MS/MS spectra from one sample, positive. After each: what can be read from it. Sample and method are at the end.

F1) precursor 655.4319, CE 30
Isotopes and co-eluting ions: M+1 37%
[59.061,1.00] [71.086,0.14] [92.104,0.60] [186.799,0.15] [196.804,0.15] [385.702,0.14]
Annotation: Best ion formula, uncertain: C38H59N2O7+. Another ion of the same compound would help confirm this. Estimated probability 0.76. Eluted at 162 s.
Annotated peaks: m/z 59.061 C2H7N2+; m/z 71.086 C5H11+

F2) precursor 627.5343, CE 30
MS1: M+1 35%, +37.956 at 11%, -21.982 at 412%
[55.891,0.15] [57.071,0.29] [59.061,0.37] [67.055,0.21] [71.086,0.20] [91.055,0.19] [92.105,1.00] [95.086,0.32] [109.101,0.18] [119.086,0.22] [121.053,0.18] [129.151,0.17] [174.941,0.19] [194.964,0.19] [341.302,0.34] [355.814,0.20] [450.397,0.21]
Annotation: Best ion formula, uncertain: C39H72NaO4+. Another ion of the same compound would help confirm this. Some main peaks are unassigned, so the spectrum may be mixed. Eluted at 165 s.

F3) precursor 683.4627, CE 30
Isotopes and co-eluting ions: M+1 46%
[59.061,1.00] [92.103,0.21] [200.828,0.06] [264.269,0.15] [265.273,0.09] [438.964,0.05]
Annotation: The ion is C36H69NaO8P+. Another ion of the same compound would help confirm this. Some main peaks are unassigned, so the spectrum may be mixed. Eluted at 166 s.

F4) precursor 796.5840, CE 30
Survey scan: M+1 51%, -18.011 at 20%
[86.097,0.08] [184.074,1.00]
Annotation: Best ion formula, uncertain: C45H83NO8P+. Likely class: Glycerophospholipids. Estimated probability 0.89. Eluted at 167 s.
Annotated peaks: m/z 86.097 C5H12N+; m/z 184.074 C5H15NO4P+

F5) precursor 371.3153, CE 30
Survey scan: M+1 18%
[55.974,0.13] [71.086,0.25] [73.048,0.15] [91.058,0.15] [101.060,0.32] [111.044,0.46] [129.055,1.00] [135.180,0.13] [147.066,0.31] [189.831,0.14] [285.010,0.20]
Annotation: [M+H]+ of C22H42O4, probably Di(2-ethylhexyl) adipate, CCCCC(CC)COC(=O)CCCCC(=O)OCC(CC)CCCC. Likely class: Fatty Acyls. Estimated probability 0.73. Eluted at 167 s.
Ranked candidates for C22H42O4 [M+H]+: Di(2-ethylhexyl) adipate, CCCCC(CC)COC(=O)CCCCC(=O)OCC(CC)CCCC 0.73; Dioctyl adipate, CCCCCCCCOC(=O)CCCCC(=O)OCCCCCCCC 0.07; none of these 0.20
Annotated peaks: m/z 71.086 C5H11+; m/z 101.060 C5H9O2+; m/z 111.044 C6H7O2+; m/z 129.055 C6H9O3+; m/z 147.066 C6H11O4+

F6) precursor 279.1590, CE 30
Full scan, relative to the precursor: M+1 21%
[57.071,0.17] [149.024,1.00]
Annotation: [M+H]+ of C16H22O4; a weak lead is Dibutyl phthalate, CCCCOC(=O)c1ccccc1C(=O)OCCCC or something close to it. Likely class: Benzene and substituted derivatives. Estimated probability 0.53. Eluted at 167 s.
Ranked candidates for C16H22O4 [M+H]+: Dibutyl phthalate, CCCCOC(=O)c1ccccc1C(=O)OCCCC 0.53; Diisobutyl phthalate, CC(C)COC(=O)c1ccccc1C(=O)OCC(C)C 0.13; MEHP, CCCCC(CC)COC(=O)c1ccccc1C(=O)O 0.05; none of these 0.29
Annotated peaks: m/z 57.071 C4H9+; m/z 149.024 C8H5O3+

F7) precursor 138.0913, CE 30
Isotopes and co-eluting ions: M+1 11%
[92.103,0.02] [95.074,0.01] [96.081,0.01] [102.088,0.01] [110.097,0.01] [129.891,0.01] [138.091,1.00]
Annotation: The ion is C8H12NO+. A better scan would help confirm this. Eluted at 167 s.

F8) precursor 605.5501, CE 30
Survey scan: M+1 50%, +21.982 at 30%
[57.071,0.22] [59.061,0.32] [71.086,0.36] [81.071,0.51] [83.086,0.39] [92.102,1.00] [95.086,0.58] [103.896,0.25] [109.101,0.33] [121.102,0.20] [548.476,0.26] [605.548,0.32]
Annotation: Best ion formula, uncertain: C39H73O4+. Estimated probability 0.63. Eluted at 169 s.
Annotated peaks: m/z 57.071 C4H9+; m/z 71.086 C5H11+; m/z 81.071 C6H9+; m/z 83.086 C6H11+; m/z 95.086 C7H11+; m/z 109.101 C8H13+; m/z 121.102 C9H13+; m/z 605.548 precursor

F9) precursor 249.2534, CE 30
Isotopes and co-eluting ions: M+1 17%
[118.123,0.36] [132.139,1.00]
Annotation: By mass alone: 132.139 C7H18NO+, 118.123 C6H16NO+. Eluted at 170 s.

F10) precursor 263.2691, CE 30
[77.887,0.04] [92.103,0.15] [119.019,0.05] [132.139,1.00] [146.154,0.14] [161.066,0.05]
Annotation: Best ion formula, uncertain: C14H35N2O2+. Estimated probability 0.83. Eluted at 170 s.
Annotated peaks: m/z 132.139 C7H18NO+

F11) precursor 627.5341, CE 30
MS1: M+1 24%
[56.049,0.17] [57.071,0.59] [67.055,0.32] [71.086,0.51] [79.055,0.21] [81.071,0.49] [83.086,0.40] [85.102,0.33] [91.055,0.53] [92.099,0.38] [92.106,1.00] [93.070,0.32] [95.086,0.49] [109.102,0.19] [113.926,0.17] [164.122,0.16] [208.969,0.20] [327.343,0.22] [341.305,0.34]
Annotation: Best ion formula, uncertain: C41H71O4+. This spectrum alone may not be enough to confirm it. Estimated probability 0.62. Eluted at 175 s.
Annotated peaks: m/z 57.071 C4H9+; m/z 67.055 C5H7+; m/z 71.086 C5H11+; m/z 79.055 C6H7+; m/z 81.071 C6H9+; m/z 83.086 C6H11+; m/z 85.102 C6H13+; m/z 91.055 C7H7+; m/z 93.070 C7H9+; m/z 95.086 C7H11+; m/z 109.102 C8H13+

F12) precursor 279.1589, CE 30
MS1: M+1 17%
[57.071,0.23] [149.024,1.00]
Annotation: [M+H]+ of C16H22O4; a weak lead is Dibutyl phthalate, CCCCOC(=O)c1ccccc1C(=O)OCCCC or something close to it. Likely class: Benzene and substituted derivatives. Estimated probability 0.52. Eluted at 176 s.
Ranked candidates for C16H22O4 [M+H]+: Dibutyl phthalate, CCCCOC(=O)c1ccccc1C(=O)OCCCC 0.41; Diisobutyl phthalate, CC(C)COC(=O)c1ccccc1C(=O)OCC(C)C 0.12; MEHP, CCCCC(CC)COC(=O)c1ccccc1C(=O)O 0.05; none of these 0.42
Annotated peaks: m/z 57.071 C4H9+; m/z 149.024 C8H5O3+

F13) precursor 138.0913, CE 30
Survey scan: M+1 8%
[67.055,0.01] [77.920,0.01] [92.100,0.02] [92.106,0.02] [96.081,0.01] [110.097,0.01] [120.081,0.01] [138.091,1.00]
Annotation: The ion is C8H12NO+. Eluted at 176 s.

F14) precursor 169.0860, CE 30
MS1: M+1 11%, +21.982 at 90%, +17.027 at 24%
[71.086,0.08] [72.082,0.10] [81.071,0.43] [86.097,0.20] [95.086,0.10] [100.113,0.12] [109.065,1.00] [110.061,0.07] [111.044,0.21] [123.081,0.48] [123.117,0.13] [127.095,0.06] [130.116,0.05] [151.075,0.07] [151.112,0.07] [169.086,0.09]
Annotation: Precursor loses CH2O2 to 123.081, C2H4O2 to 109.065. By mass alone: 110.061 C6H8NO+, 109.065 C7H9O+, 95.086 C7H11+, 81.071 C6H9+, 71.086 C5H11+. Eluted at 177 s.

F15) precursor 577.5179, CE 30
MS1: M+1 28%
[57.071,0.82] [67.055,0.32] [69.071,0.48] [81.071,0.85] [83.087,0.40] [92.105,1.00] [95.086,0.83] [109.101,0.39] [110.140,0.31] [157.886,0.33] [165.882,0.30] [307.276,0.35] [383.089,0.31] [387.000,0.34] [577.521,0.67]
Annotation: Best ion formula, uncertain: C37H69O4+. Estimated probability 0.65. Eluted at 177 s.
Annotated peaks: m/z 57.071 C4H9+; m/z 67.055 C5H7+; m/z 69.071 C5H9+; m/z 81.071 C6H9+; m/z 83.087 C6H11+; m/z 95.086 C7H11+; m/z 109.101 C8H13+; m/z 577.521 precursor

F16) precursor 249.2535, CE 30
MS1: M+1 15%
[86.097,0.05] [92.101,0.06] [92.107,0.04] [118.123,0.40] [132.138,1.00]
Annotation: By mass alone: 132.138 C7H18NO+, 118.123 C6H16NO+. Eluted at 180 s.

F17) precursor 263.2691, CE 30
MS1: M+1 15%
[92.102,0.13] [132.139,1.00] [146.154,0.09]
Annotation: Best ion formula, uncertain: C14H35N2O2+. Estimated probability 0.83. Eluted at 180 s.
Annotated peaks: m/z 132.139 C7H18NO+; m/z 146.154 C8H20NO+

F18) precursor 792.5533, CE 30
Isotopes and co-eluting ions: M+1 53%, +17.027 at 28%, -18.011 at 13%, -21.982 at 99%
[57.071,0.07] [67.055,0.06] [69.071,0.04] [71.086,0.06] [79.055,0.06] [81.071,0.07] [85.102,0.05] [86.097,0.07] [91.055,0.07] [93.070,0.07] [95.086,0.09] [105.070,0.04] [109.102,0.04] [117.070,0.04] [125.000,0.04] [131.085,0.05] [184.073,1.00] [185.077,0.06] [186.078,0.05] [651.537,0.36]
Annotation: Best ion formula, uncertain: C45H79NO8P+. Likely class: Glycerophospholipids. Estimated probability 0.85. Eluted at 182 s.
Annotated peaks: m/z 57.071 C4H9+; m/z 67.055 C5H7+; m/z 69.071 C5H9+; m/z 71.086 C5H11+; m/z 79.055 C6H7+; m/z 81.071 C6H9+; m/z 85.102 C6H13+; m/z 86.097 C5H12N+; m/z 91.055 C7H7+; m/z 93.070 C7H9+; m/z 95.086 C7H11+; m/z 105.070 C8H9+; m/z 109.102 C8H13+; m/z 117.070 C9H9+; m/z 125.000 C2H6O4P+; m/z 131.085 C10H11+; m/z 184.073 C5H15NO4P+; m/z 651.537 C43H71O4+

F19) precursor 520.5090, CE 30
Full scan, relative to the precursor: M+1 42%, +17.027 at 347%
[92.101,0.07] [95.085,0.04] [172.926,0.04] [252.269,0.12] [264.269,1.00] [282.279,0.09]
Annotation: The ion is C34H66NO2+. Eluted at 183 s.

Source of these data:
Source: Homo sapiens
Instrument: Thermo Q Exactive Orbitrap
Strain: A375
Extract: methanol
Material: melanoma cells
Method: positive ion mode, C18 reversed phase
Run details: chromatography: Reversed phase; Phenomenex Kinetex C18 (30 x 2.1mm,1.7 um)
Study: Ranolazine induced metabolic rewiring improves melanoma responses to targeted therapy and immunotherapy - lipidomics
